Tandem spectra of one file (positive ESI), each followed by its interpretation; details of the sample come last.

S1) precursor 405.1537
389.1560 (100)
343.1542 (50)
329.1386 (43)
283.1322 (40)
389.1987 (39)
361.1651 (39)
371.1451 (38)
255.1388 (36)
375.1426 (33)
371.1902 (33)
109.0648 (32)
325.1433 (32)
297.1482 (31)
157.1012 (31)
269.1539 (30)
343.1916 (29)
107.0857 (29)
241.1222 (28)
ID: Reads as calcium adduct ion (CaC15H29N2O8+). (p = 0.68). tR 6.1 min.

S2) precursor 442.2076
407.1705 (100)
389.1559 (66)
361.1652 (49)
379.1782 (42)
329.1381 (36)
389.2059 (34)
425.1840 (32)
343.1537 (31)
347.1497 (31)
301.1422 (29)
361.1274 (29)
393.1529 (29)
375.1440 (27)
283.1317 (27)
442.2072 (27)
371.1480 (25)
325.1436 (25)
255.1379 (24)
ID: No annotation. tR 6.1 min.

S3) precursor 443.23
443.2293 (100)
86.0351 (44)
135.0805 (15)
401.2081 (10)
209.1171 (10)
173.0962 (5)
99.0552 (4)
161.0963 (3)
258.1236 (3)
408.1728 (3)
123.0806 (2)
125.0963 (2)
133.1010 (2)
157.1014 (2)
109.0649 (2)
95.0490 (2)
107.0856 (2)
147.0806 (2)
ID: Fragments with one fitting formula: 135.0805 C9H11O+, 125.0963 C8H13O+, 123.0806 C8H11O+, 99.0552 C4H7N2O+. tR 6.2 min.

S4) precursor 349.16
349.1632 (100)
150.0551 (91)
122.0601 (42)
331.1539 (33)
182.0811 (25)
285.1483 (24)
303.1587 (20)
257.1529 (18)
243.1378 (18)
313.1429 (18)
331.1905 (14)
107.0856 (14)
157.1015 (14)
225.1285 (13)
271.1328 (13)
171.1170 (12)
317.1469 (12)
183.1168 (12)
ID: Reads as calcium adduct ion (CaC14H31NO4S+). (p = 0.53). tR 6.2 min.

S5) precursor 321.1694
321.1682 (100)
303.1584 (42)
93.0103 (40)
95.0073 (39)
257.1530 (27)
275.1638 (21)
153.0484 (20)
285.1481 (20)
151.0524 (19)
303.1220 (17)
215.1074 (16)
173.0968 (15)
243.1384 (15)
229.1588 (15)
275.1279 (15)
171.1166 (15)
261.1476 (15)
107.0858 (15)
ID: Fragments with one fitting formula: 171.1166 C13H15+, 107.0858 C8H11+. tR 6.4 min.

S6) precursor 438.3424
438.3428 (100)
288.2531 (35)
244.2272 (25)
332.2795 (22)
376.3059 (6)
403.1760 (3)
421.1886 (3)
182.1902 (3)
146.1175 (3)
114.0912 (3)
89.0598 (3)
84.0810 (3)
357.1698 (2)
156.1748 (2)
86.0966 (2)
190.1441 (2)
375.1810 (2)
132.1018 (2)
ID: Fragments with one fitting formula: 156.1748 C10H22N+, 146.1175 C7H16NO2+, 132.1018 C6H14NO2+, 114.0912 C6H12NO+, 89.0598 C4H9O2+, 86.0966 C5H12N+, 84.0810 C5H10N+. tR 6.4 min.

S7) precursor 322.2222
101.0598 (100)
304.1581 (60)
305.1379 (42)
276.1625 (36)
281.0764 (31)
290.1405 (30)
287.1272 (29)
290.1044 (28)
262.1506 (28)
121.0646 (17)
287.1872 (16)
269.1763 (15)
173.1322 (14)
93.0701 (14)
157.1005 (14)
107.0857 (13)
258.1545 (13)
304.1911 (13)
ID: Fragments with one fitting formula: 107.0857 C8H11+, 101.0598 C5H9O2+, 93.0701 C7H9+. tR 6.5 min.

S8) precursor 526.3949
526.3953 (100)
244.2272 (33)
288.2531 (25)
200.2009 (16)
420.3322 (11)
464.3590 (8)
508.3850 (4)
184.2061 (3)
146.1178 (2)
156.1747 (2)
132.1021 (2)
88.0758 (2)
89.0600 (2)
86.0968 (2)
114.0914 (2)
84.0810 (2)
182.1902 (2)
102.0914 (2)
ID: Fragments with one fitting formula: 156.1747 C10H22N+, 146.1178 C7H16NO2+, 132.1021 C6H14NO2+, 114.0914 C6H12NO+, 102.0914 C5H12NO+, 89.0600 C4H9O2+, 88.0758 C4H10NO+, 86.0968 C5H12N+, 84.0810 C5H10N+. tR 6.6 min.

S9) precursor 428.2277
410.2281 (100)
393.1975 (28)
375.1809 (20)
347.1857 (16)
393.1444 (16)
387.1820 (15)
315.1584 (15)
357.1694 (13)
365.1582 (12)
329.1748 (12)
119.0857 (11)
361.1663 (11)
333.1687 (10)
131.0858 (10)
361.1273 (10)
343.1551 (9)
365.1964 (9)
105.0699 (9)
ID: Fragments with one fitting formula: 131.0858 C10H11+, 119.0857 C9H11+, 105.0699 C8H9+. tR 6.7 min.

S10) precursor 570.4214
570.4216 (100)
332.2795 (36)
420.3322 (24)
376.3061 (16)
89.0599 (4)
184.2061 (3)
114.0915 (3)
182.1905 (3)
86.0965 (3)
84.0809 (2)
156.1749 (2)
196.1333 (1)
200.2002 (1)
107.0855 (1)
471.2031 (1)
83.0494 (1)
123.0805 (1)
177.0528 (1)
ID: Fragments with one fitting formula: 114.0915 C6H12NO+, 89.0599 C4H9O2+, 86.0965 C5H12N+. tR 6.7 min.

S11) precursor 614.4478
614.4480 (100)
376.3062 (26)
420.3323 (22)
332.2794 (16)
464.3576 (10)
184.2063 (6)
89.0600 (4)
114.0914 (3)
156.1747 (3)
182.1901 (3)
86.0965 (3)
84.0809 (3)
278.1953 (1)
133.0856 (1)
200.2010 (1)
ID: Fragments with one fitting formula: 156.1747 C10H22N+, 114.0914 C6H12NO+, 89.0600 C4H9O2+, 86.0965 C5H12N+, 84.0809 C5H10N+. tR 6.8 min.

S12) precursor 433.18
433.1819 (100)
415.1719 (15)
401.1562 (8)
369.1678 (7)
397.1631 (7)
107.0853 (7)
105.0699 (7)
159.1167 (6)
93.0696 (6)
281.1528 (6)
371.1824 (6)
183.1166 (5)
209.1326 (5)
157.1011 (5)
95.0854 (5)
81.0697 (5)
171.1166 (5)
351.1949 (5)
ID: Fragments with one fitting formula: 171.1166 C13H15+, 159.1167 C12H15+, 157.1011 C12H13+, 107.0853 C8H11+, 105.0699 C8H9+, 95.0854 C7H11+, 93.0696 C7H9+, 81.0697 C6H9+. tR 6.8 min.

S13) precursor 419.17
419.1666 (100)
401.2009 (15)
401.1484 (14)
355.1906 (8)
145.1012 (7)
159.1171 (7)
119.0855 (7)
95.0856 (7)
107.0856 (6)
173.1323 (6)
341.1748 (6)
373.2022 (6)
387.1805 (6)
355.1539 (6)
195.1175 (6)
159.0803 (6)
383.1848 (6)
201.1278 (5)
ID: Fragments with one fitting formula: 173.1323 C13H17+, 159.1171 C12H15+, 145.1012 C11H13+, 119.0855 C9H11+, 107.0856 C8H11+, 95.0856 C7H11+. tR 6.8 min.

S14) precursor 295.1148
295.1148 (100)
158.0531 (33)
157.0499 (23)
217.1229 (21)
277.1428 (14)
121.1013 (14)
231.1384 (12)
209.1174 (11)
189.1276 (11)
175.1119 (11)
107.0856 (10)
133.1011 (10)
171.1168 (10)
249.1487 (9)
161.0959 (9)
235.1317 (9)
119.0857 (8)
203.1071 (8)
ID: Fragments with one fitting formula: 171.1168 C13H15+, 157.0499 C7H9O4+, 133.1011 C10H13+, 121.1013 C9H13+, 119.0857 C9H11+, 107.0856 C8H11+. tR 6.8 min.

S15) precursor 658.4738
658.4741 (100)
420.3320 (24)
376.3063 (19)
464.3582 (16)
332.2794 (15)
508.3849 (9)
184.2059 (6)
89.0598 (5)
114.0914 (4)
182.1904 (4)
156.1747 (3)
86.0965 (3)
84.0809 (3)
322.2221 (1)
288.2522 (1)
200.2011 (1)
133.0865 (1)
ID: Fragments with one fitting formula: 156.1747 C10H22N+, 114.0914 C6H12NO+, 89.0598 C4H9O2+, 86.0965 C5H12N+, 84.0809 C5H10N+. tR 6.8 min.

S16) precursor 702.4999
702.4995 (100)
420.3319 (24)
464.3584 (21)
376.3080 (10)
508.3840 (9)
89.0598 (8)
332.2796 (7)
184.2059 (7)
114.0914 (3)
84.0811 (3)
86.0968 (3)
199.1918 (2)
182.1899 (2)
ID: Fragments with one fitting formula: 114.0914 C6H12NO+, 89.0598 C4H9O2+, 86.0968 C5H12N+, 84.0811 C5H10N+. tR 6.9 min.

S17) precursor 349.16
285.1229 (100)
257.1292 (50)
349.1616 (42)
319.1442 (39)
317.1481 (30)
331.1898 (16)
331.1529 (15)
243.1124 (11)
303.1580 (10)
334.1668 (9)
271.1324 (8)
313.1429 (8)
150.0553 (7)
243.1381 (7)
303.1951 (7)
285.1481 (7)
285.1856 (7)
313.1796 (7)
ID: Unknown. tR 7.1 min.

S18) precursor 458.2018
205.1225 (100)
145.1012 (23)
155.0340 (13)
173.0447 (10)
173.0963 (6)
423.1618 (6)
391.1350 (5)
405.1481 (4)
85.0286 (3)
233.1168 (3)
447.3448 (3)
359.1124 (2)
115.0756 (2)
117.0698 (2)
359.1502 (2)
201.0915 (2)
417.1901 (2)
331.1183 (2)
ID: Fragments with one fitting formula: 173.0447 C7H9O5+, 145.1012 C11H13+. tR 7.1 min.

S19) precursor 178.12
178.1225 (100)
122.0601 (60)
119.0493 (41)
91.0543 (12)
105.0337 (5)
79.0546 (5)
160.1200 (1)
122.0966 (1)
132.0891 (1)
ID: No annotation. tR 7.3 min.

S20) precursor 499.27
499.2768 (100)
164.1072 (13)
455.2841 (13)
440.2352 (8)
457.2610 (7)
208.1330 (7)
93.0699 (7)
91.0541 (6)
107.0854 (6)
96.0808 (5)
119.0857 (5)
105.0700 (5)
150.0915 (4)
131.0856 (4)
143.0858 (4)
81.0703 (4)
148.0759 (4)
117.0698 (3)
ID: Fragments with one fitting formula: 164.1072 C10H14NO+, 150.0915 C9H12NO+, 143.0858 C11H11+, 131.0856 C10H11+, 119.0857 C9H11+, 117.0698 C9H9+, 107.0854 C8H11+, 105.0700 C8H9+, 96.0808 C6H10N+, 93.0699 C7H9+, 91.0541 C7H7+, 81.0703 C6H9+. tR 7.4 min.

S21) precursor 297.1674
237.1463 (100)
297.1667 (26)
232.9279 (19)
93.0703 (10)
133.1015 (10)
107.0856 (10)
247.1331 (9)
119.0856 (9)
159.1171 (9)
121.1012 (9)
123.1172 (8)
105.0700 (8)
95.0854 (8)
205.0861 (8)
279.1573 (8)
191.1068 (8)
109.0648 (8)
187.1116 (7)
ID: Fragments with one fitting formula: 159.1171 C12H15+, 133.1015 C10H13+, 123.1172 C9H15+, 121.1012 C9H13+, 119.0856 C9H11+, 107.0856 C8H11+, 105.0700 C8H9+, 95.0854 C7H11+, 93.0703 C7H9+. tR 7.4 min.

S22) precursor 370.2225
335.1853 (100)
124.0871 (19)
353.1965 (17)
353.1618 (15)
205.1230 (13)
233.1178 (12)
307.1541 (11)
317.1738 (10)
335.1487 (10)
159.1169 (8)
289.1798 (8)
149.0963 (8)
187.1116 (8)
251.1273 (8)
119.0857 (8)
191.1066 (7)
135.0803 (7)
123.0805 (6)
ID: Fragments with one fitting formula: 159.1169 C12H15+, 149.0963 C10H13O+, 124.0871 C6H10N3+, 123.0805 C8H11O+, 119.0857 C9H11+. tR 7.5 min.

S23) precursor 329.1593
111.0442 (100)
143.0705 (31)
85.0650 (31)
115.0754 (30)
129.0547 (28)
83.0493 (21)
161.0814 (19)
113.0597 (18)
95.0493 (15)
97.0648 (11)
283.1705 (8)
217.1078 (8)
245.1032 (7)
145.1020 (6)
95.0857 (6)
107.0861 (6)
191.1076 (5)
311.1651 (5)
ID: Fragments with one fitting formula: 145.1020 C11H13+, 143.0705 C7H11O3+, 129.0547 C6H9O3+, 115.0754 C6H11O2+, 113.0597 C6H9O2+, 111.0442 C6H7O2+, 107.0861 C8H11+, 97.0648 C6H9O+, 95.0857 C7H11+, 95.0493 C6H7O+, 85.0650 C5H9O+, 83.0493 C5H7O+. tR 7.5 min.

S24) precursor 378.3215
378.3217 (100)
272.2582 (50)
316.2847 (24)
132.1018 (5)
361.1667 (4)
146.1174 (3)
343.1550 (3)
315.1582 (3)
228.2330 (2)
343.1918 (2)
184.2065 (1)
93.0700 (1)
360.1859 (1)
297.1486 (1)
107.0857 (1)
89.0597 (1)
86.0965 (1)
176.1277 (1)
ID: Fragments with one fitting formula: 146.1174 C7H16NO2+, 132.1018 C6H14NO2+. tR 7.5 min.

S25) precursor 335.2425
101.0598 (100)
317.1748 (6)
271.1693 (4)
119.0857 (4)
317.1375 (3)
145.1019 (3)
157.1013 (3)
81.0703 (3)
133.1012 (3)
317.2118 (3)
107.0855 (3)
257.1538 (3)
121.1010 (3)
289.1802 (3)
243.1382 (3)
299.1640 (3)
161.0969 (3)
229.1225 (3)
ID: Fragments with one fitting formula: 101.0598 C5H9O2+. tR 7.6 min.

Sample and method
Source given for the study: environmental samples
MS platform: Q Exactive
Preparation in this study: Seawater dissolved organic matter extracted by solid phase extraction on PPL cartridges; analysed by LC-MS/MS on a Q Exactive.
Sample metadata: extract: PPL solid phase extraction; setting: coral reef; material: coral reef seawater dissolved organic matter
Title: Coral Reef DOM - HRAMP
Tags: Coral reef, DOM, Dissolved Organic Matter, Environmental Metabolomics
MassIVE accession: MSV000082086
